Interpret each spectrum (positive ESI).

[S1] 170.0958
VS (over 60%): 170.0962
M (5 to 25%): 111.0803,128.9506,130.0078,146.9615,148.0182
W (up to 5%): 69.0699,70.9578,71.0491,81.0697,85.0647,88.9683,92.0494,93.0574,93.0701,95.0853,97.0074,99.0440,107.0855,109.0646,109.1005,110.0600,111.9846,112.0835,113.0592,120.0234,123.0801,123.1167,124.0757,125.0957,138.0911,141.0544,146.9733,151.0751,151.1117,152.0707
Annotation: Tentative composition C12H12N+. A better scan would help confirm this. Observed at 3.2 min.

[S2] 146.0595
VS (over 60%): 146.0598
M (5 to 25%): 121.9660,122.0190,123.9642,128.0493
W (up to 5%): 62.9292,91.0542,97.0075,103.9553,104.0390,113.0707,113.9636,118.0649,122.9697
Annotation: Tentative composition C9H8NO+. Possibly formed in the source. Observed at 3.2 min.

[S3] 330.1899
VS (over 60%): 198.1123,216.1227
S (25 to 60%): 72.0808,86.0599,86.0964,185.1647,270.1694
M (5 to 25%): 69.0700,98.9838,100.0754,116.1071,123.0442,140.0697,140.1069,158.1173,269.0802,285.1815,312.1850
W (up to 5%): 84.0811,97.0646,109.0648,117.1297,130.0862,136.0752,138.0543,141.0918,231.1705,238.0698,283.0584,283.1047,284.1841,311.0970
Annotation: Likely formula C16H27NO6 ([M+H]+, ion C16H28NO6+). (p = 0.87). Observed at 3.1 min.
Peak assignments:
m/z 69.0700 C5H9+
m/z 72.0808 C4H10N+
m/z 84.0811 C5H10N+
m/z 86.0599 C4H8NO+
m/z 86.0964 C5H12N+
m/z 100.0754 C5H10NO+
m/z 116.1071 C6H14NO+
m/z 123.0442 C7H7O2+
m/z 140.0697 C7H10NO2+
m/z 140.1069 C8H14NO+
m/z 158.1173 C8H16NO2+
m/z 198.1123 C10H16NO3+
m/z 216.1227 C10H18NO4+
m/z 270.1694 C14H24NO4+ loss of C2H4O2

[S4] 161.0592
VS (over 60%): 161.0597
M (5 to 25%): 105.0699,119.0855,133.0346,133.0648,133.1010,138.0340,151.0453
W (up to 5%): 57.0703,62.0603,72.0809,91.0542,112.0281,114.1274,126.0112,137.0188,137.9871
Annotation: Tentative composition C10H9O2+. A better scan would help confirm this. Observed at 3.1 min.

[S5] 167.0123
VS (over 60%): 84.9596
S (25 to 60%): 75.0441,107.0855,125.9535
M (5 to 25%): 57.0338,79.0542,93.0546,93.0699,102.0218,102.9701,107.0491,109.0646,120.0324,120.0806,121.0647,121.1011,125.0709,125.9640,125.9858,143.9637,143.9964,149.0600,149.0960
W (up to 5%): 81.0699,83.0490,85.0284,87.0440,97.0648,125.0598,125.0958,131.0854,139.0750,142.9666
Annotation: Likely inorganic or metal-containing ion. A better scan would help confirm this. (p = 0.78). Observed at 3.2 min.

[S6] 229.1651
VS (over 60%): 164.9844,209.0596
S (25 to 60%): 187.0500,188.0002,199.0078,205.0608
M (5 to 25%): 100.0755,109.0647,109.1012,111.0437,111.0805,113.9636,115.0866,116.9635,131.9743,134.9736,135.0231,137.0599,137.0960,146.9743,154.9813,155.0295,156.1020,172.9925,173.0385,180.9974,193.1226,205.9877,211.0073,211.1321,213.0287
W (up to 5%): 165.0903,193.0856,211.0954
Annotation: Tentative composition C10H21N4O2+. The call may need more than this one scan. Much of the strong signal is not assigned to this ion. Observed at 3.2 min.

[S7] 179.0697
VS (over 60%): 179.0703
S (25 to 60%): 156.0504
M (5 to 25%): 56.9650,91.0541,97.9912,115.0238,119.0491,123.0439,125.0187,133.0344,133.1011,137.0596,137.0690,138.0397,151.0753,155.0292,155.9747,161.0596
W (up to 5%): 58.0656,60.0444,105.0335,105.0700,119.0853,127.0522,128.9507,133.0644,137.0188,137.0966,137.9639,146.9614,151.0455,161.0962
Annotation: The ion is C10H11O3+. A better scan would help confirm this. Observed at 3.1 min.

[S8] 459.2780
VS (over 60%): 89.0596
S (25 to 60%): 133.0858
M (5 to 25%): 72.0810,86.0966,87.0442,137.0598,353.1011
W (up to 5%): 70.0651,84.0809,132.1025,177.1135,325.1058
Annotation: Fragments with one fitting formula: 137.0598 C8H9O2+, 133.0858 C6H13O3+, 89.0596 C4H9O2+, 87.0442 C4H7O2+, 86.0966 C5H12N+, 72.0810 C4H10N+. Commonly read as 133.0858 (polyethylene glycol unit), 89.0596 (polyethylene glycol unit), though other structures fit. Observed at 3.2 min.

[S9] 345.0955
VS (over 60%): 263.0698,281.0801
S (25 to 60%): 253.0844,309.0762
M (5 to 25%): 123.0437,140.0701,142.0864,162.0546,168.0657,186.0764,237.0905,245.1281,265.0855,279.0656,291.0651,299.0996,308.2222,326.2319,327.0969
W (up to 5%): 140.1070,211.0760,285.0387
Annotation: Likely formula C18H16O7 ([M+H]+, ion C18H17O7+). (p = 0.86). Observed at 3.2 min.
Peak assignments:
m/z 123.0437 C7H7O2+
m/z 237.0905 C16H13O2+
m/z 263.0698 C17H11O3+ loss of CH6O4
m/z 265.0855 C17H13O3+ loss of CH4O4
m/z 279.0656 C17H11O4+ loss of CH6O3
m/z 281.0801 C17H13O4+ loss of CH2O2 + H2O
m/z 291.0651 C18H11O4+ loss of 3 H2O
m/z 309.0762 C18H13O5+ loss of 2 H2O

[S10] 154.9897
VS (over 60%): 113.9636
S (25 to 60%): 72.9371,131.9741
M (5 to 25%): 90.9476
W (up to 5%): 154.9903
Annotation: Likely inorganic or metal-containing ion. (p = 0.80). Observed at 3.2 min.

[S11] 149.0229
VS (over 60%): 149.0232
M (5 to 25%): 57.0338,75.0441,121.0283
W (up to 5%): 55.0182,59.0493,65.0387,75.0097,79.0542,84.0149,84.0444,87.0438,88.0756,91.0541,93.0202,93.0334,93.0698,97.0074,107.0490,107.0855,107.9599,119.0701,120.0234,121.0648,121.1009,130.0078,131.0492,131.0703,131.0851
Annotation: Tentative composition C8H5O3+. Observed at 3.1 min.

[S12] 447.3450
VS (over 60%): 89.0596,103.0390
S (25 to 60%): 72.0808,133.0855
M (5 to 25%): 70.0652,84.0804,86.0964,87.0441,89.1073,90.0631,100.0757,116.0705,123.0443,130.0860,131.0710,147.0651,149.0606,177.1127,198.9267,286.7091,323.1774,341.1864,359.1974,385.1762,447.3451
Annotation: Fragments with one fitting formula: 147.0651 C6H11O4+, 133.0855 C6H13O3+, 130.0860 C6H12NO2+, 123.0443 C7H7O2+, 116.0705 C5H10NO2+, 103.0390 C4H7O3+, 100.0757 C5H10NO+, 89.1073 C4H13N2+, 89.0596 C4H9O2+, 87.0441 C4H7O2+, 86.0964 C5H12N+, 84.0804 C5H10N+, 72.0808 C4H10N+, 70.0652 C4H8N+. Commonly read as 133.0855 (polyethylene glycol unit), 89.0596 (polyethylene glycol unit), though other structures fit. Observed at 3.2 min.

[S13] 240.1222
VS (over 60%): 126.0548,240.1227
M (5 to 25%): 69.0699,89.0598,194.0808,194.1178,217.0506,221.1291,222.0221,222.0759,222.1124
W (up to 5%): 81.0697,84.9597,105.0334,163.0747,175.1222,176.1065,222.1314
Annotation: Likely formula C12H17NO4 ([M+H]+, ion C12H18NO4+). (p = 0.79). Observed at 3.1 min.
Ranked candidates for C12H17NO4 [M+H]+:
6-(4-hydroxy-2-methyl-6-oxo-1-pyridinyl)hexanoic acid, Cc1cc(O)cc(=O)n1CCCCCC(=O)O 0.14
something else 0.86
Peak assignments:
m/z 69.0699 C5H9+
m/z 89.0598 C4H9O2+
m/z 105.0334 C7H5O+
m/z 126.0548 C6H8NO2+
m/z 163.0747 C10H11O2+ loss of C2H7NO2
m/z 176.1065 C11H14NO+ loss of CH2O2 + H2O
m/z 194.0808 C10H12NO3+ loss of C2H6O
m/z 194.1178 C11H16NO2+ loss of CH2O2
m/z 222.1124 C12H16NO3+ loss of H2O
m/z 240.1227 C12H18NO4+ precursor

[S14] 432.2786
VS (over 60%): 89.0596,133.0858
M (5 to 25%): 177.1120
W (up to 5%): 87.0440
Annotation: [M+NH4]+ of C18H38O10, probably Nonaethylene glycol, OCCOCCOCCOCCOCCOCCOCCOCCOCCO. Likely class: Organooxygen compounds. (p = 0.87). Observed at 3.1 min.
Ranked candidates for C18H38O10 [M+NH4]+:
Nonaethylene glycol, OCCOCCOCCOCCOCCOCCOCCOCCOCCO 0.87
something else 0.13
Peak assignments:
m/z 87.0440 C4H7O2+
m/z 89.0596 C4H9O2+ (piece *CCOCCO)
m/z 133.0858 C6H13O3+ (piece *CCOCCOCCO)
m/z 177.1120 C8H17O4+ (piece *CCOCCOCCOCCO)

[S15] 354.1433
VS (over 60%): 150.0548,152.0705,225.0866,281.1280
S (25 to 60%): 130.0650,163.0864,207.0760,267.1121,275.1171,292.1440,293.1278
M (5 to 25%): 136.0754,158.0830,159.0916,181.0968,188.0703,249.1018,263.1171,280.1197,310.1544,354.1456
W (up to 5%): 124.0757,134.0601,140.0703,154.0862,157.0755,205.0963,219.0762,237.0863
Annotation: Tentatively Cc1ncc(CO)c(C2NC(C(=O)O)Cc3c2[nH]c2ccccc32)c1O or a related isomer (C19H19N3O4, [M+H]+). (p = 0.50). Observed at 3.2 min.
Ranked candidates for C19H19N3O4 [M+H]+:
Cc1ncc(CO)c(C2NC(C(=O)O)Cc3c2[nH]c2ccccc32)c1O 0.40
Cc1ncc(CO)c(C=NC(Cc2c[nH]c3ccccc23)C(=O)O)c1O 0.05
O=C(O)C1=CC(=CC=NC(Cc2c[nH]c3ccccc23)C(=O)O)CCN1 0.04
something else 0.51
Peak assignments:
m/z 130.0650 C9H8N+
m/z 134.0601 C8H8NO+
m/z 136.0754 C8H10NO+
m/z 140.0703 C7H10NO2+
m/z 150.0548 C8H8NO2+
m/z 152.0705 C8H10NO2+
m/z 154.0862 C8H12NO2+
m/z 157.0755 C10H9N2+
m/z 159.0916 C10H11N2+
m/z 163.0864 C9H11N2O+
m/z 181.0968 C9H13N2O2+
m/z 188.0703 C11H10NO2+
m/z 207.0760 C10H11N2O3+
m/z 225.0866 C10H13N2O4+
m/z 237.0863 C11H13N2O4+
m/z 249.1018 C16H13N2O+
m/z 263.1171 C17H15N2O+ loss of C2H5NO3
m/z 267.1121 C16H15N2O2+ loss of C3H5NO2
m/z 275.1171 C18H15N2O+ loss of CH5NO3
m/z 280.1197 C17H16N2O2+•
m/z 281.1280 C17H17N2O2+ loss of C2H3NO2
m/z 292.1440 C18H18N3O+ loss of CH2O3
m/z 293.1278 C18H17N2O2+ loss of CH3NO2
m/z 310.1544 C18H20N3O2+ loss of CO2
m/z 354.1456 C19H20N3O4+ precursor

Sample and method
Source: Ovis aries
Instrument: Q Exactive
Sample: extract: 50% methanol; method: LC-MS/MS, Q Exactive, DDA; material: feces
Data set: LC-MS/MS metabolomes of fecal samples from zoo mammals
